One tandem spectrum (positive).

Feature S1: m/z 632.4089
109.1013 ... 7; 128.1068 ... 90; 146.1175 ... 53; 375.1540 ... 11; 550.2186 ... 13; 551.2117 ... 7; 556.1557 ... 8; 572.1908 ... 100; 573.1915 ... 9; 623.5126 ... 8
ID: Fragments with one fitting formula: 146.1175 C7H16NO2+, 109.1013 C8H13+. No formula scored well. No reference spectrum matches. Elutes at 11.6 min.

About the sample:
Organism: Homo sapiens
Acquired on: LTQ Orbitrap Velos
Preparation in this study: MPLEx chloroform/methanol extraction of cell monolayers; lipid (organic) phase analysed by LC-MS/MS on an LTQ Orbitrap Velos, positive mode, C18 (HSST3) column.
Sample: strain: Calu-3; method: lipidomics LC-MS/MS, positive mode, C18 column, LTQ Orbitrap Velos; time: 12 h; treatment: mock infection; extract: MPLEx chloroform/methanol, organic phase (lipids); material: cultured lung cells, lipid extract
Title: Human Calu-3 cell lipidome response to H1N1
